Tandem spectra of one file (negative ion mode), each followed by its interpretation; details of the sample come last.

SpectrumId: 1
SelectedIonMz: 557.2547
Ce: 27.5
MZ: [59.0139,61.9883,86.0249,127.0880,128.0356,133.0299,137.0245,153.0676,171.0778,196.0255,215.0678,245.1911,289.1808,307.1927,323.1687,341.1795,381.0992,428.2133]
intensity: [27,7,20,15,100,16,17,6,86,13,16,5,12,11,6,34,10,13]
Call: Neutral losses: C5H7NO3 to 428.2133. Low-mass fragments fit 171.0778 C7H11N2O3-, 153.0676 C7H9N2O2-, 128.0356 C5H6NO3-, 127.0880 C6H11N2O-, 86.0249 C3H4NO2-, 59.0139 C2H3O2-. Ranked ion formulas (unconfirmed): C26H41N2O9S-, score 0.38.

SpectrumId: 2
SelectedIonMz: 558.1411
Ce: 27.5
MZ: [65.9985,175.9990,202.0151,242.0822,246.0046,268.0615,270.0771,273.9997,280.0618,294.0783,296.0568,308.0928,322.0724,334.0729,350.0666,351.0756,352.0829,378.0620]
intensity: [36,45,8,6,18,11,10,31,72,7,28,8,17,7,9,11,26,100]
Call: Ranked ion formulas (unconfirmed): C30H24NO10-, score 0.84. Assuming C30H24NO10-: assigned ions: 378.0620 C20H12NO7-, 352.0829 C19H14NO6-, 350.0666 C19H12NO6-, 334.0729 C19H12NO5-, 322.0724 C18H12NO5-, 308.0928 C18H14NO4-, 296.0568 C16H10NO5-, 294.0783 C17H12NO4-, 280.0618 C16H10NO4-, 270.0771 C15H12NO4-, 268.0615 C15H10NO4-, 242.0822 C14H12NO3-, 65.9985 C3NO-.

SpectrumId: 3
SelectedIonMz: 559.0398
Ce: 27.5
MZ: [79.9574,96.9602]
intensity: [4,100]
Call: Reads as inorganic or metal-containing ion. Estimated probability 0.80.

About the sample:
Organism listed for the study: Scutellaria barbata
Mass spectrometer: Q Exactive
Dataset: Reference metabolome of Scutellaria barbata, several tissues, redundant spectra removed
